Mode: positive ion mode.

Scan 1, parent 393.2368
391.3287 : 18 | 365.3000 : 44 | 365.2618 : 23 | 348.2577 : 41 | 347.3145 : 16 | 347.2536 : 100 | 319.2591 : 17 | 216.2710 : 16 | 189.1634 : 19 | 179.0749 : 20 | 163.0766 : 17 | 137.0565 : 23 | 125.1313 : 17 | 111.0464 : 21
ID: Ion formula probably C24H34NaO3+. Another ion of the same compound would help confirm this. Some main peaks are unassigned, so the spectrum may be mixed. Elutes at 484 s.

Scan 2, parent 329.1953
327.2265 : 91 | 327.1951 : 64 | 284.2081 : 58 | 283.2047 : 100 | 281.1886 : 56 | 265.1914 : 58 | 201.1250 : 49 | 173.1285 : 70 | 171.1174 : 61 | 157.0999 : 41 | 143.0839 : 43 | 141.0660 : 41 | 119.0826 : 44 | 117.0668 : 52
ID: Ion formula probably C17H29O6+. The call may need more than this one scan. Some main peaks are unassigned, so the spectrum may be mixed. Elutes at 434 s.

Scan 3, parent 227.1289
182.1244 : 13 | 181.1209 : 100 C11H17O2+ (CH2O2 lost) | 164.1146 : 7 | 163.1095 : 10 | 161.1357 : 11 | 145.0986 : 6 | 139.0731 : 11 | 135.1164 : 10 C10H15+ (C2H4O4 lost) | 125.0569 : 13 | 117.0743 : 6 | 111.0428 : 25 C6H7O2+ | 107.0857 : 12 C8H11+ | 97.1007 : 5 C7H13+ | 95.0834 : 5
ID: Ion formula probably C12H19O4+. Estimated probability 0.80. Elutes at 288 s.

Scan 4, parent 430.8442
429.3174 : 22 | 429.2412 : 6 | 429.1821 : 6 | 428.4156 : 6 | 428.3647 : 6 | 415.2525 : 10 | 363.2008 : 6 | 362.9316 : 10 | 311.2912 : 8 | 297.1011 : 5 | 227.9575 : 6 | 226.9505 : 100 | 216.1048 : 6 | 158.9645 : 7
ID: Likely inorganic or metal-containing ion. Estimated probability 0.80. Elutes at 715 s.

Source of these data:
Species: Cyanobacteria
Instrument: maXis
Preparation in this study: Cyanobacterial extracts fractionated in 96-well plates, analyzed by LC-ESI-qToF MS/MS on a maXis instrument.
Sample: method: LC-ESI-qToF MS/MS, maXis
Dataset: Cyanobacteria
